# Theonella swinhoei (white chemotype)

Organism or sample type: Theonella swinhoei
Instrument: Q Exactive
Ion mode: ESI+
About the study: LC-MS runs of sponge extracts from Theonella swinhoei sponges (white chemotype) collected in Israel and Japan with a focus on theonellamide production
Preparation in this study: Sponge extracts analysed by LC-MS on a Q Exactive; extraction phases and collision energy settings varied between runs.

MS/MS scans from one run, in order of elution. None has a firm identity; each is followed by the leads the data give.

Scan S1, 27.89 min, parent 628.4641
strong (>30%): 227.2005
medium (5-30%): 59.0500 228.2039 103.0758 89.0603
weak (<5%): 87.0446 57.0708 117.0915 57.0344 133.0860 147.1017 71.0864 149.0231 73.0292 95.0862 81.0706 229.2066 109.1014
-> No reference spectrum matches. No confident formula. Small ions: 103.0758 C5H11O2+, 89.0603 C4H9O2+, 59.0500 C3H7O+.

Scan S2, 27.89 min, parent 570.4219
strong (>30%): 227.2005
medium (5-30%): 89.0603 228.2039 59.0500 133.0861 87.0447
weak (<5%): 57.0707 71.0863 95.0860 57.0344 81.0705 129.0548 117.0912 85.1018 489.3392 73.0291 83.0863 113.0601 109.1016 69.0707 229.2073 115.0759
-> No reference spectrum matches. No confident formula. Small ions: 133.0861 C6H13O3+, 89.0603 C4H9O2+, 87.0447 C4H7O2+, 59.0500 C3H7O+. Commonly read as 89.0603 (polyethylene glycol unit), though other structures fit.

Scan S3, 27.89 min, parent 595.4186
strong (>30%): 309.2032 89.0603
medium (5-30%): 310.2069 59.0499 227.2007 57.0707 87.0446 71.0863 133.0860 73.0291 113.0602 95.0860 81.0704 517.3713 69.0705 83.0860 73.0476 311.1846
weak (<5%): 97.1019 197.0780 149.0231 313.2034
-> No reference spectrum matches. No confident formula. Small ions: 113.0602 C6H9O2+, 95.0860 C7H11+, 89.0603 C4H9O2+, 87.0446 C4H7O2+, 83.0860 C6H11+, 81.0704 C6H9+, 73.0291 C3H5O2+, 71.0863 C5H11+, 69.0705 C5H9+, 59.0499 C3H7O+, 57.0707 C4H9+. Commonly read as 89.0603 (polyethylene glycol unit), though other structures fit.

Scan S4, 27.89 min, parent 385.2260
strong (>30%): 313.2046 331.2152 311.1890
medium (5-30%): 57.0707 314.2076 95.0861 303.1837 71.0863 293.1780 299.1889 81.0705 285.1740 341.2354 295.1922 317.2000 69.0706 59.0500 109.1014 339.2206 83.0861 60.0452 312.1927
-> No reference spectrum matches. No confident formula. Small ions: 109.1014 C8H13+, 95.0861 C7H11+, 83.0861 C6H11+, 81.0705 C6H9+, 71.0863 C5H11+, 69.0706 C5H9+, 60.0452 C2H6NO+, 59.0500 C3H7O+, 57.0707 C4H9+.

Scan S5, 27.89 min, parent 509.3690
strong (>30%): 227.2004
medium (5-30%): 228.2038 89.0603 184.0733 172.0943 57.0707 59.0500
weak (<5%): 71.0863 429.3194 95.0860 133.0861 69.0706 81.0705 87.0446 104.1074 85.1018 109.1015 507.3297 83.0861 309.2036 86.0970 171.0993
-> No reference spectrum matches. No confident formula. Small ions: 89.0603 C4H9O2+, 59.0500 C3H7O+, 57.0707 C4H9+.

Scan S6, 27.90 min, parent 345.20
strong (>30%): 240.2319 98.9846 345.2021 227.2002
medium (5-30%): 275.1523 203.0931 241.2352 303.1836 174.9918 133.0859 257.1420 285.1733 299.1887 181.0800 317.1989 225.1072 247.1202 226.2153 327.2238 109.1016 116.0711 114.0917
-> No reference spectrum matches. No confident formula. Small ions: 116.0711 C5H10NO2+, 114.0917 C6H12NO+, 109.1016 C8H13+.

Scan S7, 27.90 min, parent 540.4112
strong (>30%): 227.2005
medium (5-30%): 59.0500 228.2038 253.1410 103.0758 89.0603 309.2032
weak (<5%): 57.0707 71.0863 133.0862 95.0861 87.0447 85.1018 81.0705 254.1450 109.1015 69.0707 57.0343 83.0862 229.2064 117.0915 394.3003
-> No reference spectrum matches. No confident formula. Small ions: 103.0758 C5H11O2+, 89.0603 C4H9O2+, 59.0500 C3H7O+.

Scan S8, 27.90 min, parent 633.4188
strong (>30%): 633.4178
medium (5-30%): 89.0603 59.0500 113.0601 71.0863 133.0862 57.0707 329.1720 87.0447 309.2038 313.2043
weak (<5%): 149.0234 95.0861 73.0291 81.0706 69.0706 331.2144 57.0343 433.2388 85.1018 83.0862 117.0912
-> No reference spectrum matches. No confident formula. Small ions: 133.0862 C6H13O3+, 117.0912 C6H13O2+, 113.0601 C6H9O2+, 95.0861 C7H11+, 89.0603 C4H9O2+, 87.0447 C4H7O2+, 85.1018 C6H13+, 83.0862 C6H11+, 81.0706 C6H9+, 73.0291 C3H5O2+, 71.0863 C5H11+, 69.0706 C5H9+, 59.0500 C3H7O+, 57.0707 C4H9+, 57.0343 C3H5O+. Commonly read as 133.0862 (polyethylene glycol unit), 89.0603 (polyethylene glycol unit), though other structures fit.

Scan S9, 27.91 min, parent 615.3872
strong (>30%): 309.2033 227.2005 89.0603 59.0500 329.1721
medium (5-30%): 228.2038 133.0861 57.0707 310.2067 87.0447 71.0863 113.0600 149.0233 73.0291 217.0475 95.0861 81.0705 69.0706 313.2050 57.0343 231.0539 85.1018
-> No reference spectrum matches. No confident formula. Small ions: 133.0861 C6H13O3+, 113.0600 C6H9O2+, 95.0861 C7H11+, 89.0603 C4H9O2+, 87.0447 C4H7O2+, 85.1018 C6H13+, 81.0705 C6H9+, 73.0291 C3H5O2+, 71.0863 C5H11+, 69.0706 C5H9+, 59.0500 C3H7O+, 57.0707 C4H9+, 57.0343 C3H5O+. Commonly read as 133.0861 (polyethylene glycol unit), 89.0603 (polyethylene glycol unit), though other structures fit.

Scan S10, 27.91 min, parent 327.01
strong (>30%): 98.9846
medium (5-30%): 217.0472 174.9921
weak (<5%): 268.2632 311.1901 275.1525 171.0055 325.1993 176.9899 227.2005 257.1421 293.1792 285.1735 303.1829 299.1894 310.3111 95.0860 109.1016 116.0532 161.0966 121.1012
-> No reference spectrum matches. No confident formula.

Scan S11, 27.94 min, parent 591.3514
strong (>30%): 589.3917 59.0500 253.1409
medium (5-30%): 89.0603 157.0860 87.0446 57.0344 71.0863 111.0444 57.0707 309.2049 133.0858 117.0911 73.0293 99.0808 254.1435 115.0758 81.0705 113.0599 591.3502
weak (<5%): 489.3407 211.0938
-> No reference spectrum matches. No confident formula. Small ions: 117.0911 C6H13O2+, 115.0758 C6H11O2+, 113.0599 C6H9O2+, 111.0444 C6H7O2+, 99.0808 C6H11O+, 89.0603 C4H9O2+, 87.0446 C4H7O2+, 81.0705 C6H9+, 73.0293 C3H5O2+, 71.0863 C5H11+, 59.0500 C3H7O+, 57.0707 C4H9+. Commonly read as 89.0603 (polyethylene glycol unit), though other structures fit.

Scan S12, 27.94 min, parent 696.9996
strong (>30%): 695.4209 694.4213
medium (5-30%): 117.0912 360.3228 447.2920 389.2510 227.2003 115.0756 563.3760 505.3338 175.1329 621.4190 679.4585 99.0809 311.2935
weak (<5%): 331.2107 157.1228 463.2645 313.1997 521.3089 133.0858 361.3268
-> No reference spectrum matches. No confident formula. Small ions: 117.0912 C6H13O2+, 115.0756 C6H11O2+, 99.0809 C6H11O+.

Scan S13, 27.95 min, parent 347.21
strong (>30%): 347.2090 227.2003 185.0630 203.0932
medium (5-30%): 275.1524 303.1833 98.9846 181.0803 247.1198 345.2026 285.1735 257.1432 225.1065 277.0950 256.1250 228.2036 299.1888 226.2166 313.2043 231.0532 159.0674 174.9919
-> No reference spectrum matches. No confident formula. Small ions: 159.0674 C8H7N4+.

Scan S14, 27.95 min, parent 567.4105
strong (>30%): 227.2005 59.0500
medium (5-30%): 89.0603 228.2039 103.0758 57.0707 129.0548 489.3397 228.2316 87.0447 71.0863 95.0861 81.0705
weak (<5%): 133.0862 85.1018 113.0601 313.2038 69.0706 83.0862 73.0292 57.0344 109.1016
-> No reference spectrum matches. No confident formula. Small ions: 129.0548 C6H9O3+, 103.0758 C5H11O2+, 95.0861 C7H11+, 89.0603 C4H9O2+, 87.0447 C4H7O2+, 81.0705 C6H9+, 71.0863 C5H11+, 59.0500 C3H7O+, 57.0707 C4H9+. Commonly read as 89.0603 (polyethylene glycol unit), though other structures fit.

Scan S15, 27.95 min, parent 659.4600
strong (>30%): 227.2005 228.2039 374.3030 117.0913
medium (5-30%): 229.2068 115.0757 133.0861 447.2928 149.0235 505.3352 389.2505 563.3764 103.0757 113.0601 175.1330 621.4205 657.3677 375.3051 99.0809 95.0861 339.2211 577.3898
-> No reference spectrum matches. No confident formula. Small ions: 117.0913 C6H13O2+, 115.0757 C6H11O2+, 113.0601 C6H9O2+, 103.0757 C5H11O2+, 99.0809 C6H11O+, 95.0861 C7H11+.

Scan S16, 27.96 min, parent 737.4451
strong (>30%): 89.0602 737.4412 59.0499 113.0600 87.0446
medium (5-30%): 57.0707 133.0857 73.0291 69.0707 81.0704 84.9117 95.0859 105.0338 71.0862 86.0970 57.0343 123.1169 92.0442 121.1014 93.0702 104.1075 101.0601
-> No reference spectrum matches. No confident formula. Small ions: 123.1169 C9H15+, 121.1014 C9H13+, 113.0600 C6H9O2+, 104.1075 C5H14NO+, 101.0601 C5H9O2+, 95.0859 C7H11+, 93.0702 C7H9+, 89.0602 C4H9O2+, 87.0446 C4H7O2+, 86.0970 C5H12N+, 81.0704 C6H9+, 73.0291 C3H5O2+, 71.0862 C5H11+, 69.0707 C5H9+, 59.0499 C3H7O+, 57.0707 C4H9+, 57.0343 C3H5O+. Commonly read as 89.0602 (polyethylene glycol unit), though other structures fit.

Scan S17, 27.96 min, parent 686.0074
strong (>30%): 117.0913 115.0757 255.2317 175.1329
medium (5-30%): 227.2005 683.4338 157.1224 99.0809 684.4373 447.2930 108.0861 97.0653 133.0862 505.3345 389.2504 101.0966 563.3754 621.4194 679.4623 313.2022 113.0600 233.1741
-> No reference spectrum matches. No confident formula. Small ions: 133.0862 C6H13O3+, 117.0913 C6H13O2+, 115.0757 C6H11O2+, 113.0600 C6H9O2+, 101.0966 C6H13O+, 99.0809 C6H11O+, 97.0653 C6H9O+. Commonly read as 133.0862 (polyethylene glycol unit), though other structures fit.

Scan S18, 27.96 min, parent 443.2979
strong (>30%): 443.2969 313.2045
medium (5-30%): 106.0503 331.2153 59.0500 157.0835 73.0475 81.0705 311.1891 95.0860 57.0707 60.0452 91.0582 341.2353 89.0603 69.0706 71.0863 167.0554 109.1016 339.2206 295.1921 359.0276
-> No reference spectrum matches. No confident formula. Small ions: 109.1016 C8H13+, 106.0503 C3H8NO3+, 95.0860 C7H11+, 89.0603 C4H9O2+, 81.0705 C6H9+, 71.0863 C5H11+, 69.0706 C5H9+, 60.0452 C2H6NO+, 59.0500 C3H7O+, 57.0707 C4H9+. Commonly read as 89.0603 (polyethylene glycol unit), though other structures fit.

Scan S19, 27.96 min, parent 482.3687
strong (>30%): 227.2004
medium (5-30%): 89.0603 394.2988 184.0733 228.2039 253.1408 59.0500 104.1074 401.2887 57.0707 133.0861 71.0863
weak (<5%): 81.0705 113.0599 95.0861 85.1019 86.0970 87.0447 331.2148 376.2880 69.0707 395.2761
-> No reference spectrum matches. No confident formula. Small ions: 133.0861 C6H13O3+, 104.1074 C5H14NO+, 89.0603 C4H9O2+, 71.0863 C5H11+, 59.0500 C3H7O+, 57.0707 C4H9+. Commonly read as 89.0603 (polyethylene glycol unit), though other structures fit.

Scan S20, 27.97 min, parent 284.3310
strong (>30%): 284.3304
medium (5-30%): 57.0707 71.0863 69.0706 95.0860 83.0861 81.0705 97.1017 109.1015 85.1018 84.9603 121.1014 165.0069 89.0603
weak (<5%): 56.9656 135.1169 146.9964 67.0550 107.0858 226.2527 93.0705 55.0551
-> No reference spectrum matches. No confident formula. Small ions: 85.1018 C6H13+, 83.0861 C6H11+, 81.0705 C6H9+, 71.0863 C5H11+, 69.0706 C5H9+, 67.0550 C5H7+, 57.0707 C4H9+.

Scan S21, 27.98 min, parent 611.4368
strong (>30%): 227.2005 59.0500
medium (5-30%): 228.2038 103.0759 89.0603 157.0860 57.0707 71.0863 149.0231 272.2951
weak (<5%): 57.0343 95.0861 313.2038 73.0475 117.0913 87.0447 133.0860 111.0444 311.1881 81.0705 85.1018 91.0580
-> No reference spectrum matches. No confident formula. Small ions: 103.0759 C5H11O2+, 89.0603 C4H9O2+, 71.0863 C5H11+, 59.0500 C3H7O+, 57.0707 C4H9+.

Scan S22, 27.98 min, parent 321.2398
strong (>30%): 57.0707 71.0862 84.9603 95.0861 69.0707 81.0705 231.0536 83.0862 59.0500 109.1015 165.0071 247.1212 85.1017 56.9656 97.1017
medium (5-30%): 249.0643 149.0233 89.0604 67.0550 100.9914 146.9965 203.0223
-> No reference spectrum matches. No confident formula. Small ions: 109.1015 C8H13+, 97.1017 C7H13+, 95.0861 C7H11+, 89.0604 C4H9O2+, 85.1017 C6H13+, 83.0862 C6H11+, 81.0705 C6H9+, 71.0862 C5H11+, 69.0707 C5H9+, 67.0550 C5H7+, 59.0500 C3H7O+, 57.0707 C4H9+. Commonly read as 89.0604 (polyethylene glycol unit), though other structures fit.
